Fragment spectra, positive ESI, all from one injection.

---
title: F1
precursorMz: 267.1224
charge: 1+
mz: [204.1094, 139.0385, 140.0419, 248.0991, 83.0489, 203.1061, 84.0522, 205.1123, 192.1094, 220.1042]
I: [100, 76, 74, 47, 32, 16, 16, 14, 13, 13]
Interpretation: Ion formula probably C14H19O5+. A better scan would help confirm this. Much of the strong signal is not assigned to this ion. tR 4.3 min.

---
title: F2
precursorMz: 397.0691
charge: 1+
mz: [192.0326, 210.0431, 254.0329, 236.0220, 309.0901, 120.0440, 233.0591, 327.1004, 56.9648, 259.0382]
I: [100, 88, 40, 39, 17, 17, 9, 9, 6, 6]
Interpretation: Ranked ion formulas (unconfirmed): C16H17N2O8S+ (score 0.84, explains 87%). Top candidate: [M+H]+ of C16H16N2O8S. If C16H17N2O8S+: fragment formulas: 309.0901 C14H17N2O4S+, 259.0382 C9H11N2O5S+, 254.0329 C7H12NO7S+, 236.0220 C7H10NO6S+, 233.0591 C8H13N2O4S+, 210.0431 C6H12NO5S+, 192.0326 C6H10NO4S+, 120.0440 C7H6NO+. tR 3.2 min.

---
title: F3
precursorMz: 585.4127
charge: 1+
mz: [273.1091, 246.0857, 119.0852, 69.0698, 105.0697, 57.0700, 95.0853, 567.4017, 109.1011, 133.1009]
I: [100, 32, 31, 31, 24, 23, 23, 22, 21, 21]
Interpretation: Ion formula probably C36H57O6+. Another ion of the same compound would help confirm this. Confidence 0.87. tR 6.0 min.
Fragment ions: 567.4017 = C36H55O5+ loss of H2O | 133.1009 = C10H13+ | 119.0852 = C9H11+ | 109.1011 = C8H13+ | 105.0697 = C8H9+ | 95.0853 = C7H11+ | 69.0698 = C5H9+ | 57.0700 = C4H9+

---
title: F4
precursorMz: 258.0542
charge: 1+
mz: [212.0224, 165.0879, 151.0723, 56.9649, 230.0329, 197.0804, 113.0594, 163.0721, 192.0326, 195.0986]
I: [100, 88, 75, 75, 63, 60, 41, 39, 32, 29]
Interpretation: By mass alone: 113.0594 C6H9O2+. tR 3.2 min.

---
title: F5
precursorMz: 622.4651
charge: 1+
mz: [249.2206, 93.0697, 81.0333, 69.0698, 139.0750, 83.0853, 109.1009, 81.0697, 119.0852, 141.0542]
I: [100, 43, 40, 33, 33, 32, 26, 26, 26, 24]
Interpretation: Ion formula probably C36H64NO7+. Confidence 0.61. tR 6.4 min.
Fragment ions: 249.2206 = C17H29O+ | 141.0542 = C7H9O3+ | 139.0750 = C8H11O2+ | 119.0852 = C9H11+ | 109.1009 = C8H13+ | 93.0697 = C7H9+ | 83.0853 = C6H11+ | 81.0697 = C6H9+ | 81.0333 = C5H5O+ | 69.0698 = C5H9+

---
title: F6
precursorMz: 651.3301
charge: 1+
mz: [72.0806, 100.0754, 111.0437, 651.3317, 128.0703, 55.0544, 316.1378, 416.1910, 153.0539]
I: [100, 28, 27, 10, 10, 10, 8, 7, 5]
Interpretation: Ranked ion formulas (unconfirmed): C29H51N2O14+ (score 0.17, explains 97%). By mass alone: 128.0703 C6H10NO2+, 111.0437 C6H7O2+, 100.0754 C5H10NO+, 72.0806 C4H10N+, 55.0544 C4H7+. tR 3.7 min.

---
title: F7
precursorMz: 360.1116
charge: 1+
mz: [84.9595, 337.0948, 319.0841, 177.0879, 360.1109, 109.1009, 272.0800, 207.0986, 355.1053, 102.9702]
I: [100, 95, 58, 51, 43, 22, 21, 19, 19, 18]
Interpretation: By mass alone: 109.1009 C8H13+. tR 5.8 min.

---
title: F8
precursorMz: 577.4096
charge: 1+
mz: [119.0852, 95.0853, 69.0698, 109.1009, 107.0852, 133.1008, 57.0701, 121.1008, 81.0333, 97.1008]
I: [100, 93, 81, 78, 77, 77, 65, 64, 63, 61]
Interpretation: Ion formula probably C34H57O7+. Confidence 0.70. tR 5.8 min.
Fragment ions: 133.1008 = C10H13+ | 121.1008 = C9H13+ | 119.0852 = C9H11+ | 109.1009 = C8H13+ | 107.0852 = C8H11+ | 97.1008 = C7H13+ | 95.0853 = C7H11+ | 81.0333 = C5H5O+ | 69.0698 = C5H9+ | 57.0701 = C4H9+

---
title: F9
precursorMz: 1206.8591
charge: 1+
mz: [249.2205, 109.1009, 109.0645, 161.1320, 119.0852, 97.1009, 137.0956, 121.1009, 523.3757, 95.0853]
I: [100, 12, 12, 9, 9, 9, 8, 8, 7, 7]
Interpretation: By mass alone: 161.1320 C12H17+, 137.0956 C9H13O+, 121.1009 C9H13+, 119.0852 C9H11+, 109.1009 C8H13+, 109.0645 C7H9O+, 97.1009 C7H13+, 95.0853 C7H11+. tR 6.1 min.

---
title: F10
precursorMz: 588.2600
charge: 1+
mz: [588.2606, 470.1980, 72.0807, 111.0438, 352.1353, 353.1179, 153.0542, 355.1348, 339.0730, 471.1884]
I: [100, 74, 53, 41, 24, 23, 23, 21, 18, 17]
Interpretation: By mass alone: 153.0542 C8H9O3+, 111.0438 C6H7O2+, 72.0807 C4H10N+. tR 3.7 min.

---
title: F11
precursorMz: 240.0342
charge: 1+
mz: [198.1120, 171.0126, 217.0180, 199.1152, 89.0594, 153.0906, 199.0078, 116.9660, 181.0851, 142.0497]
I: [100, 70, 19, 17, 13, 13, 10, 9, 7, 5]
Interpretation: By mass alone: 142.0497 C6H8NO3+. tR 0.7 min.

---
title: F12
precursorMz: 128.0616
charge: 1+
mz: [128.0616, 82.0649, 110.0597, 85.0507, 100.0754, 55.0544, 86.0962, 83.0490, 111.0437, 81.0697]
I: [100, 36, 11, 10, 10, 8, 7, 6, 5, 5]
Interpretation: No annotation. tR 5.8 min.

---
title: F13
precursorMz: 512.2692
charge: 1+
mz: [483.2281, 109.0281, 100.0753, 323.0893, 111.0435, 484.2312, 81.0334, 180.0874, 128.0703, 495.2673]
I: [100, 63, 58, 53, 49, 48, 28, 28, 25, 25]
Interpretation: Ion formula probably C22H42NO12+. Confidence 0.57. tR 3.9 min.
Fragment ions: 128.0703 = C6H10NO2+ | 111.0435 = C6H7O2+ | 109.0281 = C6H5O2+ | 100.0753 = C5H10NO+ | 81.0334 = C5H5O+

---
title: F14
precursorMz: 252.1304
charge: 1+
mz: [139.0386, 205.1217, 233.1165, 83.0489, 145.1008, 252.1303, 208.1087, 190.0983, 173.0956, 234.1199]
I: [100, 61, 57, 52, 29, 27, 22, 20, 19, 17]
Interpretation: C14H19O4+; most likely C14H18O4 as [M+H]+. No structure assigned. The selected precursor is its M+1 isotope peak. Confidence 0.88. tR 4.5 min.

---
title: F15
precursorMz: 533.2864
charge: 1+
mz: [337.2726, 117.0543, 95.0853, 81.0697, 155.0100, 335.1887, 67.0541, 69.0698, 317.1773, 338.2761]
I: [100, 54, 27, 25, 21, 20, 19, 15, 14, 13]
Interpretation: By mass alone: 117.0543 C5H9O3+, 95.0853 C7H11+, 81.0697 C6H9+, 69.0698 C5H9+, 67.0541 C5H7+. tR 6.5 min.

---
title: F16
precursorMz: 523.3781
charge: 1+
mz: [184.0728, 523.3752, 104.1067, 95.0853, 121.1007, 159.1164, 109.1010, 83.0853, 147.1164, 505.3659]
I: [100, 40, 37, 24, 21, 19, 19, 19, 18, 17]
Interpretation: By mass alone: 159.1164 C12H15+, 147.1164 C11H15+, 121.1007 C9H13+, 109.1010 C8H13+, 104.1067 C5H14NO+, 95.0853 C7H11+, 83.0853 C6H11+. tR 6.8 min.

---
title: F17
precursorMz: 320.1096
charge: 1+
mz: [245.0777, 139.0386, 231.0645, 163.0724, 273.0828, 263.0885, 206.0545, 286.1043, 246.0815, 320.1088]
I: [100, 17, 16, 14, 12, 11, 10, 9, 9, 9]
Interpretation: C14H19NNaO6+; most likely C14H19NO6 as [M+Na]+. No structure assigned. Confidence 0.88. tR 4.4 min.
Fragment ions: 320.1088 = C14H19NNaO6+ (precursor) | 263.0885 = C12H16NaO5+ loss of C2H3NO | 245.0777 = C12H14NaO4+ loss of C2H5NO2 | 231.0645 = C13H11O4+ loss of CH8NNaO2 | 206.0545 = C9H11NaO4+• | 163.0724 = C8H12NaO2+ | 139.0386 = C7H7O3+
Structure candidates for C14H19NO6 [M+Na]+, most likely first: CCC12OC1CC1C(C(=O)OC)=COC(OC(=O)NC)C12 0.05 | CCOC(=O)C1=COC(OC(=O)NC)C2C1CC1OC12C 0.03 | CNC(=O)OC1OC=C(C(=O)OC)C2CC=C(COC)C12 0.03 | C=C1CC(C(=O)OC)(C(=O)OC)C2CCCCC12[N+](=O)[O-] 0.03 | something else 0.86

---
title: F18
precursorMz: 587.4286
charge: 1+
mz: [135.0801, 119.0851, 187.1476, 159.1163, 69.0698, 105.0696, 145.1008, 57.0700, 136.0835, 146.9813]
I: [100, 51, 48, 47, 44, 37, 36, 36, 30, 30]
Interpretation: By mass alone: 159.1163 C12H15+, 145.1008 C11H13+, 135.0801 C9H11O+, 119.0851 C9H11+, 105.0696 C8H9+, 69.0698 C5H9+, 57.0700 C4H9+. tR 6.9 min.

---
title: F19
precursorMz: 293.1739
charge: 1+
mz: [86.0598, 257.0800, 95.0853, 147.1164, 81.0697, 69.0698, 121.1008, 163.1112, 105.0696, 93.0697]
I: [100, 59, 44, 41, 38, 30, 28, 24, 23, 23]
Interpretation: Composition C17H25O4+; not identified further. Another ion of the same compound would help confirm this. Confidence 0.92. tR 6.1 min.
Fragment ions: 163.1112 = C11H15O+ | 147.1164 = C11H15+ | 121.1008 = C9H13+ | 105.0696 = C8H9+ | 95.0853 = C7H11+ | 93.0697 = C7H9+ | 81.0697 = C6H9+ | 69.0698 = C5H9+

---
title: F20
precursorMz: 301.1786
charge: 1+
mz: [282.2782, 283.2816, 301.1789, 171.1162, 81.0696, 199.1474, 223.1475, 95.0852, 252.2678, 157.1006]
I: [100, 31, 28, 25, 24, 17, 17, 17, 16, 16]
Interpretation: Ion formula probably C19H25O3+. Confidence 0.88. tR 6.2 min.
Fragment ions: 301.1789 = C19H25O3+ (precursor) | 223.1475 = C17H19+ loss of C2H6O3 | 199.1474 = C15H19+ | 171.1162 = C13H15+ | 157.1006 = C12H13+ | 95.0852 = C7H11+ | 81.0696 = C6H9+

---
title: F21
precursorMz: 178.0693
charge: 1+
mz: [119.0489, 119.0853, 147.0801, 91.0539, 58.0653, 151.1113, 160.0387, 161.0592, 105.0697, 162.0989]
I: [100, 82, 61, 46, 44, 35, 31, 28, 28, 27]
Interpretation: By mass alone: 119.0853 C9H11+, 105.0697 C8H9+, 91.0539 C7H7+, 58.0653 C3H8N+. tR 5.9 min.

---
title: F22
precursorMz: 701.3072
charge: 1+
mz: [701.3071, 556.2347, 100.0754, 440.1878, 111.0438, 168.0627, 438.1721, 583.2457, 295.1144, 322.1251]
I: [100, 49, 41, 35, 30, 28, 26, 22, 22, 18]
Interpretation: By mass alone: 111.0438 C6H7O2+, 100.0754 C5H10NO+. tR 4.5 min.

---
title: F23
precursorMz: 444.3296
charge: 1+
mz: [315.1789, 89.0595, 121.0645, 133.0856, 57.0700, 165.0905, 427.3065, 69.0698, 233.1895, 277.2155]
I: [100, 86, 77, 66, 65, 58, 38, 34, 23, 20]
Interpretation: [M+NH4]+ of C24H42O6; best candidate, uncertain: CC(C)(C)CC(C)(C)c1ccc(OCCOCCOCCOCCOCCO)cc1. Confidence 0.56. tR 6.7 min.
Fragment ions: 315.1789 = C16H27O6+ | 233.1895 = C16H25O+ | 165.0905 = C10H13O2+ | 121.0645 = C8H9O+ | 69.0698 = C5H9+ | 57.0700 = C4H9+
Structure candidates for C24H42O6 [M+NH4]+, most likely first: CC(C)(C)CC(C)(C)c1ccc(OCCOCCOCCOCCOCCO)cc1 0.56 | something else 0.44

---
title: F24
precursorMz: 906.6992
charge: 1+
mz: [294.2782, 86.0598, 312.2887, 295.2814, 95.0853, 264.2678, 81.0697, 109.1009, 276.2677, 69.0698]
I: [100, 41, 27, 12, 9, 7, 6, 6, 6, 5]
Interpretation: By mass alone: 109.1009 C8H13+, 95.0853 C7H11+, 86.0598 C4H8NO+, 81.0697 C6H9+. tR 6.1 min.

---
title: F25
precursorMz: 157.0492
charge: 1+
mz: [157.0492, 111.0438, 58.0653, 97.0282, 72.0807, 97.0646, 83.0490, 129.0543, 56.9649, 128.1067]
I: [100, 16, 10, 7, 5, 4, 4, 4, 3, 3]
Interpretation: C7H9O4+; most likely C7H8O4 as [M+H]+. No structure assigned. Confidence 0.84. tR 3.8 min.
Fragment ions: 157.0492 = C7H9O4+ (precursor) | 129.0543 = C6H9O3+ loss of CO | 111.0438 = C6H7O2+ loss of CH2O2 | 97.0282 = C5H5O2+ loss of C2H4O2 | 83.0490 = C5H7O+ loss of C2H2O3

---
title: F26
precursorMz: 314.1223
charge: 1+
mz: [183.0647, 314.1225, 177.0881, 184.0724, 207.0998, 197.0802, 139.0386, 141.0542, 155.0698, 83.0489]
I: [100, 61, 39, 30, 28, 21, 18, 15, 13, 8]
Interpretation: By mass alone: 155.0698 C8H11O3+, 141.0542 C7H9O3+, 139.0386 C7H7O3+, 83.0489 C5H7O+. tR 4.1 min.

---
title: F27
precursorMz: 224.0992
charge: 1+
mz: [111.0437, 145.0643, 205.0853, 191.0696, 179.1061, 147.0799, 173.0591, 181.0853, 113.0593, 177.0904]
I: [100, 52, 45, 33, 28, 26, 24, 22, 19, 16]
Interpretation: C12H15O4+; most likely C12H14O4 as [M+H]+. No structure assigned. The selected precursor is its M+1 isotope peak. Confidence 0.87. tR 3.7 min.

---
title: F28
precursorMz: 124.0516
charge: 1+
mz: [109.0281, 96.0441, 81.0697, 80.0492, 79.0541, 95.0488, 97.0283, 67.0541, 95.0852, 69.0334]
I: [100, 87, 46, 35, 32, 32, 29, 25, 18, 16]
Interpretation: By mass alone: 109.0281 C6H5O2+, 97.0283 C5H5O2+, 96.0441 C5H6NO+, 95.0488 C6H7O+, 80.0492 C5H6N+, 79.0541 C6H7+, 69.0334 C4H5O+, 67.0541 C5H7+. tR 3.6 min.

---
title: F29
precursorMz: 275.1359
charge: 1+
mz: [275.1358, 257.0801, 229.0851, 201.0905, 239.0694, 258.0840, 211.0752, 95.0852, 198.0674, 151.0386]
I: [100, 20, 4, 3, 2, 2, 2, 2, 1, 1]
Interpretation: Composition C13H20N2NaO3+; not identified further. Another ion of the same compound would help confirm this. tR 4.0 min.

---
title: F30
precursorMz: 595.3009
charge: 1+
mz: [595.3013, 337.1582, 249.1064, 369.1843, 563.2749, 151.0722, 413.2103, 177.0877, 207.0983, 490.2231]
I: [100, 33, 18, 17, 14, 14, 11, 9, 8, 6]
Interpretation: Ion formula probably C36H44NaO6+. Another ion of the same compound would help confirm this. Confidence 0.67. tR 4.1 min.
Fragment ions: 595.3013 = C36H44NaO6+ (precursor) | 563.2749 = C35H40NaO5+ loss of CH4O | 413.2103 = C28H29O3+ | 369.1843 = C26H25O2+ | 337.1582 = C25H21O+ | 207.0983 = C10H16NaO3+ | 177.0877 = C9H14NaO2+ | 151.0722 = C7H12NaO2+

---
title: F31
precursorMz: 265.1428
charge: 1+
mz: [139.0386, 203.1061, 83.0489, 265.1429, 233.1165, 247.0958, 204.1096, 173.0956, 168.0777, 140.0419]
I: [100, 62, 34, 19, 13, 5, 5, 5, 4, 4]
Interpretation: Ion formula probably C15H21O4+. Another ion of the same compound would help confirm this. Confidence 0.69. tR 4.2 min.
Fragment ions: 265.1429 = C15H21O4+ (precursor) | 233.1165 = C14H17O3+ loss of CH4O | 203.1061 = C13H15O2+ loss of C2H6O2 | 173.0956 = C12H13O+ loss of C3H8O3 | 139.0386 = C7H7O3+ | 83.0489 = C5H7O+

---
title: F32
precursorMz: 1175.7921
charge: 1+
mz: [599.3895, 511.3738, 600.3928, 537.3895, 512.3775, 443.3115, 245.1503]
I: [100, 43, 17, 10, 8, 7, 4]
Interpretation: Ion formula probably C62H117N2O14P2+. Another ion of the same compound would help confirm this. Much of the strong signal is not assigned to this ion. tR 6.4 min.

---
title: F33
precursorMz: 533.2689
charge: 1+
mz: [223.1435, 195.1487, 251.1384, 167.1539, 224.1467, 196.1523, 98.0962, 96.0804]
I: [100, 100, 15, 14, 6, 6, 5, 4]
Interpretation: Ranked ion formulas (unconfirmed): C24H41N2O11+ (score 0.69, explains 90%). If C24H41N2O11+: assigned ions: 251.1384 C13H19N2O3+, 223.1435 C12H19N2O2+, 195.1487 C11H19N2O+, 167.1539 C10H19N2+, 98.0962 C6H12N+, 96.0804 C6H10N+. tR 4.2 min.

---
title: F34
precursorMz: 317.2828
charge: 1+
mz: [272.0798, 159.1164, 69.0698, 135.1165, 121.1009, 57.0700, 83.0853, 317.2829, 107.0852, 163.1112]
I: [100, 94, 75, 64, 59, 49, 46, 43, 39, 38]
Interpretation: Ion formula probably C22H37O+. Confidence 0.66. tR 7.0 min.
Fragment ions: 317.2829 = C22H37O+ (precursor) | 163.1112 = C11H15O+ | 159.1164 = C12H15+ | 135.1165 = C10H15+ | 121.1009 = C9H13+ | 107.0852 = C8H11+ | 83.0853 = C6H11+ | 69.0698 = C5H9+ | 57.0700 = C4H9+

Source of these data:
Organism: Alternaria
Acquired on: Q Exactive
Method: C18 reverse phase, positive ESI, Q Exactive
Time: 3 weeks
Material: fungal culture extract
Extract: ethyl acetate
Project: Chemical and Genetic Fungal Diversity
